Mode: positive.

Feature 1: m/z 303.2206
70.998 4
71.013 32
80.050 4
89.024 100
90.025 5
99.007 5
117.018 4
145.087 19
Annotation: [M+H]+ of C16H30O5; best candidate, uncertain: dibutyl 2-butoxybutanedioate, CCCCOC(=O)CC(OCCCC)C(=O)OCCCC. This scan alone may not settle the call. (p = 0.51). It comes off at 7.4 min.
Fragment ions: 145.087: C7H13O3+ (loss of C9H18O2) | 117.018: C4H5O4+ (loss of C12H26O) | 99.007: C4H3O3+ | 89.024: C3H5O3+ | 71.013: C3H3O2+
Possible structures for C16H30O5 [M+H]+ (probability): 0.51 dibutyl 2-butoxybutanedioate, CCCCOC(=O)CC(OCCCC)C(=O)OCCCC | 0.08 bis(2-methylpropyl) 2-(2-methylpropoxy)butanedioate, CC(C)COC(=O)CC(OCC(C)C)C(=O)OCC(C)C | 0.41 something else

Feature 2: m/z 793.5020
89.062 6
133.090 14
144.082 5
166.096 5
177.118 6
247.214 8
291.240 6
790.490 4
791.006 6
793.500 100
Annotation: Low-mass fragments fit 144.082 C10H10N+. It comes off at 6.9 min.

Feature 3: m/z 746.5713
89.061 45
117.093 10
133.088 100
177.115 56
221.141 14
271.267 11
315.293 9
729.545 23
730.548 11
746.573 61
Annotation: Tentative composition C37H80NO13+. Likely class: Organooxygen compounds. This scan alone may not settle the call. (p = 0.85). It comes off at 7.3 min.
Fragment ions: 746.573: precursor | 729.545: C37H77O13+ (loss of NH3) | 271.267: C17H35O2+ | 221.141: C10H21O5+ | 133.088: C6H13O3+ | 117.093: C6H13O2+ | 89.061: C4H9O2+

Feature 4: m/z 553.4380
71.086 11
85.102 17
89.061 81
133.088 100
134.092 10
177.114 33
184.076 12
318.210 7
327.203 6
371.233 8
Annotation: Likely formula C29H60O9 ([M+H]+, ion C29H61O9+). Likely class: Organooxygen compounds. This scan alone may not settle the call. (p = 0.88). It comes off at 7.3 min.
Fragment ions: 327.203: C14H31O8+ | 177.114: C8H17O4+ | 133.088: C6H13O3+ | 89.061: C4H9O2+ | 85.102: C6H13+ | 71.086: C5H11+
Possible structures for C29H60O9 [M+H]+ (probability): 0.19 CCCCCCCCCCCCCOCCOCCOCCOCCOCCOCCOCCOCCO | 0.81 something else

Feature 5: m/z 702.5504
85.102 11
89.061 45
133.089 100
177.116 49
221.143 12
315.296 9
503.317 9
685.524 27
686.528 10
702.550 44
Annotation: Neutral losses: NH3 to 685.524. Low-mass fragments fit 89.061 C4H9O2+, 85.102 C6H13+. Often a marker: 89.061 (polyethylene glycol unit); isomers are possible. It comes off at 7.2 min.

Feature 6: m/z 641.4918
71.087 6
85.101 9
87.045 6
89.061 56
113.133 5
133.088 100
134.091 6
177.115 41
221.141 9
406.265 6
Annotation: Tentatively C13-Alcohol-10-ethoxylate, CCCCCCCCCCCCCOCCOCCOCCOCCOCCOCCOCCOCCOCCOCCO or a related isomer (C33H68O11, [M+H]+). Likely class: Organooxygen compounds. (p = 0.51). It comes off at 7.3 min.
Fragment ions: 221.141: C10H21O5+ | 133.088: C6H13O3+ | 113.133: C8H17+ | 89.061: C4H9O2+ | 87.045: C4H7O2+ | 85.101: C6H13+ | 71.087: C5H11+
Possible structures for C33H68O11 [M+H]+ (probability): 0.34 C13-Alcohol-10-ethoxylate, CCCCCCCCCCCCCOCCOCCOCCOCCOCCOCCOCCOCCOCCOCCO | 0.03 CC(C)CCCCCCCCCCOCCOCCOCCOCCOCCOCCOCCOCCOCCOCCO | 0.63 something else

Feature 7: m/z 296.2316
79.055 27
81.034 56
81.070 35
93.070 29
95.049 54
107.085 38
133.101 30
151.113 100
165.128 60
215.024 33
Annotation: Tentatively the lipid FA 18:3;O (C18H30O3, [M+H]+). What was isolated is the M+1 isotope of that ion. (p = 0.63). It comes off at 6.8 min.

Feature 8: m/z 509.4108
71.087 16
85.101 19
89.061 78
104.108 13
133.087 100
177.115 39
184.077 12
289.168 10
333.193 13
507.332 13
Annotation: Tentative composition C27H57O8+. (p = 0.52). It comes off at 7.3 min.
Fragment ions: 85.101: C6H13+ | 71.087: C5H11+
Possible structures for C27H56O8 [M+H]+ (probability): 0.21 CCCCCCCCCCCCCOCCOCCOCCOCCOCCOCCOCCO | 0.04 CC(C)CCCCCCCCCCOCCOCCOCCOCCOCCOCCOCCO | 0.75 something else

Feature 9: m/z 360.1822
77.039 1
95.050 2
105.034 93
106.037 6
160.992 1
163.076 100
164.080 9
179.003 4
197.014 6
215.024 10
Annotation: [M+NH4]+ of C20H22O5; best candidate, uncertain: Di(propylene glycol) dibenzoate, CC(COCC(C)OC(=O)c1ccccc1)OC(=O)c1ccccc1. Likely class: Benzene and substituted derivatives. (p = 0.62). It comes off at 6.7 min.
Fragment ions: 163.076: C10H11O2+ (loss of C10H15NO3) | 105.034: C7H5O+
Possible structures for C20H22O5 [M+NH4]+ (probability): 0.62 Di(propylene glycol) dibenzoate, CC(COCC(C)OC(=O)c1ccccc1)OC(=O)c1ccccc1 | 0.14 2-(2-benzoyloxypropoxy)propyl benzoate, CC(COC(=O)c1ccccc1)OCC(C)OC(=O)c1ccccc1 | 0.06 2-(1-benzoyloxypropan-2-yloxy)propyl benzoate, CC(COC(=O)c1ccccc1)OC(C)COC(=O)c1ccccc1 | 0.04 3-(3-benzoyloxypropoxy)propyl benzoate, O=C(OCCCOCCCOC(=O)c1ccccc1)c1ccccc1 | 0.14 something else

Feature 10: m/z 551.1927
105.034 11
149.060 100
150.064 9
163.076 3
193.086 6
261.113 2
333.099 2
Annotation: The ion is C30H31O10+. Likely class: Benzene and substituted derivatives. This scan alone may not settle the call. (p = 0.96). It comes off at 6.7 min.
Fragment ions: 193.086: C11H13O3+ | 149.060: C9H9O2+ | 105.034: C7H5O+

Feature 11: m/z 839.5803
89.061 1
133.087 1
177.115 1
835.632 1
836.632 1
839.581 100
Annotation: Tentative composition C41H84NaO15+. This scan alone may not settle the call. (p = 0.70). It comes off at 7.4 min.
Fragment ions: 839.581: precursor | 133.087: C6H13O3+ | 89.061: C4H9O2+
Possible structures for C41H84O15 [M+Na]+ (probability): 0.29 CCCCCCCCCCCCCOCCOCCOCCOCCOCCOCCOCCOCCOCCOCCOCCOCCOCCOCCO | 0.03 CC(C)CCCCCCCCCCOCCOCCOCCOCCOCCOCCOCCOCCOCCOCCOCCOCCOCCOCCO | 0.68 something else

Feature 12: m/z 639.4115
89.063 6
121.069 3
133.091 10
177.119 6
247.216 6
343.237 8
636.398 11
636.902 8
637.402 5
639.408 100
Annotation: Tentative composition C33H60NaO10+. This scan alone may not settle the call. It comes off at 7.0 min.

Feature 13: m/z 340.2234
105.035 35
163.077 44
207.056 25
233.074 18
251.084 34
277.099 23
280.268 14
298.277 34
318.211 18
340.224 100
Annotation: No confident match or formula. It comes off at 7.5 min.

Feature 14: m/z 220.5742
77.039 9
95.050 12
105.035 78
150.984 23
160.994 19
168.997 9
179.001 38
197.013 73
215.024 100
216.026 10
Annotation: No annotation. It comes off at 6.6 min.

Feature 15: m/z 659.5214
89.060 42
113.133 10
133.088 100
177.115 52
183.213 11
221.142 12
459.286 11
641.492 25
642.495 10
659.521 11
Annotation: Tentative composition C39H72NaO6+. It comes off at 7.3 min.
Fragment ions: 659.521: precursor | 183.213: C13H27+ | 113.133: C8H17+

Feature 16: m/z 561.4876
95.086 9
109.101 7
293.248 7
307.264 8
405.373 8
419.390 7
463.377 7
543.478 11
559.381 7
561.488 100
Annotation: The ion is C36H65O4+. This scan alone may not settle the call. (p = 0.92). It comes off at 6.8 min.
Fragment ions: 561.488: precursor | 543.478: C36H63O3+ (loss of H2O) | 463.377: C29H51O4+ (loss of C7H14) | 419.390: C28H51O2+ (loss of C8H14O2) | 405.373: C27H49O2+ (loss of C9H16O2) | 307.264: C20H35O2+ | 293.248: C19H33O2+ | 109.101: C8H13+ | 95.086: C7H11+

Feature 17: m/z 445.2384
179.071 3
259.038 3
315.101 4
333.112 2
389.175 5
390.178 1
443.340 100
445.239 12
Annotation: Tentative composition C20H39NaO7P+. This ion alone may not settle the call. Some main peaks are unassigned, so the spectrum may be mixed. It comes off at 7.5 min.

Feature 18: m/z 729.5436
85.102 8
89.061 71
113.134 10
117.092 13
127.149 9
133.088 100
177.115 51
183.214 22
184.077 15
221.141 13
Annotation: Tentative composition C37H77O13+. This ion alone may not settle the call. (p = 0.85). It comes off at 7.4 min.
Fragment ions: 221.141: C10H21O5+ | 133.088: C6H13O3+ | 127.149: C9H19+ | 117.092: C6H13O2+ | 113.134: C8H17+ | 89.061: C4H9O2+ | 85.102: C6H13+

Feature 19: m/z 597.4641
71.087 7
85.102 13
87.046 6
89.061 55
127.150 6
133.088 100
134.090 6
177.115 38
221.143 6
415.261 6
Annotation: Likely formula C31H64O10 ([M+H]+, ion C31H65O10+). Likely class: Organooxygen compounds. This scan alone may not settle the call. (p = 0.91). It comes off at 7.3 min.
Fragment ions: 133.088: C6H13O3+ | 127.150: C9H19+ | 89.061: C4H9O2+ | 87.046: C4H7O2+ | 85.102: C6H13+ | 71.087: C5H11+
Possible structures for C31H64O10 [M+H]+ (probability): 0.23 CCCCCCCCCCCCCOCCOCCOCCOCCOCCOCCOCCOCCOCCO | 0.04 CC(C)CCCCCCCCCCOCCOCCOCCOCCOCCOCCOCCOCCOCCO | 0.03 CCCCCCCCCCC(C)COCCOCCOCCOCCOCCOCCOCCOCCOCCO | 0.70 something else

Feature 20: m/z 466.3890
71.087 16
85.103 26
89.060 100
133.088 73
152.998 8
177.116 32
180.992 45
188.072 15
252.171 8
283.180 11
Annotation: Low-mass fragments fit 89.060 C4H9O2+, 85.103 C6H13+, 71.087 C5H11+. Often a marker: 89.060 (polyethylene glycol unit); isomers are possible. It comes off at 7.5 min.

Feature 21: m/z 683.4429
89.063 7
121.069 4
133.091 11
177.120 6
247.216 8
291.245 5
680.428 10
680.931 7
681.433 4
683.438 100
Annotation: Tentative composition C35H64NaO11+. This scan alone may not settle the call. It comes off at 7.0 min.

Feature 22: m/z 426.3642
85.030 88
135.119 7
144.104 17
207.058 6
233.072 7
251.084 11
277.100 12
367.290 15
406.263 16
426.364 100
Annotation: The ion is C25H48NO4+. Likely class: Fatty Acyls. This scan alone may not settle the call. (p = 0.94). It comes off at 7.4 min.
Fragment ions: 426.364: precursor | 85.030: C4H5O2+

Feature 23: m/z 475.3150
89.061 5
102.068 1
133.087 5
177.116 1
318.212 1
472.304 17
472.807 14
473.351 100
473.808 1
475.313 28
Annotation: Tentative composition C27H43N2O5+. The call may need more than this one scan. Some main peaks are unassigned, so the spectrum may be mixed. It comes off at 7.4 min.

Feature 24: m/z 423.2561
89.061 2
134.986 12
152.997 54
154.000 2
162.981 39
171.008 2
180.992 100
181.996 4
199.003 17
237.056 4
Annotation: The ion is C20H40O7P+. This scan alone may not settle the call. It comes off at 7.5 min.

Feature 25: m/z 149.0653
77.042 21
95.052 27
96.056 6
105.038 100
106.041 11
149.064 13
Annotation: Formula candidates: C6H13O2S+ (67% of fragment height). It comes off at 7.0 min.

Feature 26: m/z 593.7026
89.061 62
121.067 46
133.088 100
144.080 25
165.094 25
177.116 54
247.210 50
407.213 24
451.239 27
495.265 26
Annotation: Low-mass fragments fit 89.061 C4H9O2+. Often a marker: 89.061 (polyethylene glycol unit); isomers are possible. It comes off at 6.9 min.

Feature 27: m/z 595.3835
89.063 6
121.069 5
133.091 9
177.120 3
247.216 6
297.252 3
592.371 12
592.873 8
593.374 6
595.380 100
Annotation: Tentative composition C31H56NaO9+. This scan alone may not settle the call. It comes off at 7.0 min.

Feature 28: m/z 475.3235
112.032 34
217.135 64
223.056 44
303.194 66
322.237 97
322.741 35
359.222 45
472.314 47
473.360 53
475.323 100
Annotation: Tentative composition C27H43N2O5+. The call may need more than this one scan. (p = 0.54). It comes off at 7.2 min.
Fragment ions: 359.222: C22H31O4+ (loss of C5H12N2O) | 322.237: C19H32NO3+ (loss of C8H11NO2) | 303.194: C14H27N2O5+ (loss of C13H16) | 217.135: C13H17N2O+

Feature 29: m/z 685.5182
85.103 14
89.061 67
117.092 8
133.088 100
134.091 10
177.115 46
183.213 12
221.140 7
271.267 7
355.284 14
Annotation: Likely formula C35H72O12 ([M+H]+, ion C35H73O12+). Likely class: Organooxygen compounds. (p = 0.89). It comes off at 7.3 min.
Fragment ions: 355.284: C21H39O4+ | 221.140: C10H21O5+ | 183.213: C13H27+ | 177.115: C8H17O4+ | 133.088: C6H13O3+ | 117.092: C6H13O2+ | 89.061: C4H9O2+ | 85.103: C6H13+
Possible structures for C35H72O12 [M+H]+ (probability): 0.42 CCCCCCCCCCCCCOCCOCCOCCOCCOCCOCCOCCOCCOCCOCCOCCO | 0.05 CC(C)CCCCCCCCCCOCCOCCOCCOCCOCCOCCOCCOCCOCCOCCOCCO | 0.53 something else

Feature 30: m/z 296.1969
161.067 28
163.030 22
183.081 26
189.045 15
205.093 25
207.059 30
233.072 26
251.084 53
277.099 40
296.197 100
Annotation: No confident match or formula. It comes off at 7.5 min.

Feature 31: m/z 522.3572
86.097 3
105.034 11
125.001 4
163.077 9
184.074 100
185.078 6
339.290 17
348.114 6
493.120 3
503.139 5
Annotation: The ion is C26H53NO7P+. This scan alone may not settle the call. (p = 0.97). It comes off at 6.6 min.
Fragment ions: 339.290: C21H39O3+ (loss of C5H14NO4P) | 184.074: C5H15NO4P+ | 163.077: C10H11O2+ | 125.001: C2H6O4P+ | 105.034: C7H5O+

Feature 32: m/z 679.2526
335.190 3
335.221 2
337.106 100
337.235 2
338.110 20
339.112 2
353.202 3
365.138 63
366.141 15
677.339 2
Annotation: Tentative composition C38H40NaO10+. This ion alone may not settle the call. (p = 0.55). It comes off at 6.6 min.

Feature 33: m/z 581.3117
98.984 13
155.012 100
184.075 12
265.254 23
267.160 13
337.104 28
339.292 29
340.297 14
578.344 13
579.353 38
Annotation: Tentatively the lipid LPI 18:1 (C27H51O12P, [M+H-H2O]+). This scan alone may not settle the call. (p = 0.51). It comes off at 6.5 min.
Fragment ions: 339.292: C21H39O3+ | 337.104: C13H22O8P+ | 267.160: C15H23O4+ | 265.254: C18H33O+ | 155.012: C3H8O5P+ | 98.984: H4O4P+

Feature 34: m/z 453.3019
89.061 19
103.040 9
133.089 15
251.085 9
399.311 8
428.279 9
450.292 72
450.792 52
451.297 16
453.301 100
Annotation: Tentative composition C27H42NaO4+. This ion alone may not settle the call. Some main peaks are unassigned, so the spectrum may be mixed. It comes off at 7.4 min.

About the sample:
Sample origin: Homo sapiens
Instrument: maXis
Preparation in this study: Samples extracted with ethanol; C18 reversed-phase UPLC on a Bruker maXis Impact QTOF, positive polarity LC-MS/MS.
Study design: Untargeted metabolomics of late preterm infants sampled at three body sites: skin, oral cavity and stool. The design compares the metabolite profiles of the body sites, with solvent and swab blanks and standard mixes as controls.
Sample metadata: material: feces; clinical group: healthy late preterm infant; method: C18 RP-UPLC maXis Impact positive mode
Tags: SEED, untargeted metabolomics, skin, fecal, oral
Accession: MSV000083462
